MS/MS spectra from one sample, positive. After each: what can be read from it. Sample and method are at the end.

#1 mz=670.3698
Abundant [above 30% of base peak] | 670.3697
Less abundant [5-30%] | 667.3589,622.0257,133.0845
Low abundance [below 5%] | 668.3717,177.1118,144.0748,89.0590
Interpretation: Fragments with one fitting formula: 89.0590 C4H9O2+. No confident formula. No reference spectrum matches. RT = 245 s

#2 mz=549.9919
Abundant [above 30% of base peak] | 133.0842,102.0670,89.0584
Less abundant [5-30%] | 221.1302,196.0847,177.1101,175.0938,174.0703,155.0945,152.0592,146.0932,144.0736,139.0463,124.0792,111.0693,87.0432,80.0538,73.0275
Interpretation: Fragments with one fitting formula: 89.0584 C4H9O2+, 87.0432 C4H7O2+, 73.0275 C3H5O2+. No confident formula. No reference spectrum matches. RT = 256 s

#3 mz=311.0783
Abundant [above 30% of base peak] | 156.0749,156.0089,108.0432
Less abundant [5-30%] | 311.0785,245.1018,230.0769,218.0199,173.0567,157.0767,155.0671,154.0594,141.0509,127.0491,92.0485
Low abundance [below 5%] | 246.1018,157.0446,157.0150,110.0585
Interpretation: Likely Sulfadimethoxine, COc1cc(NS(=O)(=O)c2ccc(N)cc2)nc(OC)n1 (C12H14N4O4S, [M+H]+). Likely class: Benzene and substituted derivatives. (p = 0.79). RT = 228 s.
Candidates for C12H14N4O4S [M+H]+, with the chance of each: Sulfadimethoxine, COc1cc(NS(=O)(=O)c2ccc(N)cc2)nc(OC)n1: 0.79; sulphamoprine, COc1cc(OC)nc(NS(=O)(=O)c2ccc(N)cc2)n1: 0.09; Sulfadoxine, COc1ncnc(NS(=O)(=O)c2ccc(N)cc2)c1OC: 0.05; none of these: 0.07
Annotated peaks: 311.0785 C12H15N4O4S+ precursor; 245.1018 C12H13N4O2+; 218.0199 C6H8N3O4S+ (piece *S(=O)(=O)Nc1cc(OC)nc(OC)n1); 173.0567 C9H7N3O+•; 156.0749 C6H10N3O2+ (piece *Nc1cc(OC)nc(OC)n1); 154.0594 C6H8N3O2+ (piece *Nc1cc(OC)nc(OC)n1); 127.0491 C5H7N2O2+; 108.0432 C6H6NO+; 92.0485 C6H6N+ (piece *c1ccc(N)cc1)

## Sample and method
Organism: Homo sapiens
Acquired on: impact
Sample: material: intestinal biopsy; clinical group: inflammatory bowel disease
Keywords: IBD, Biopsy, GNPS, metabolomics
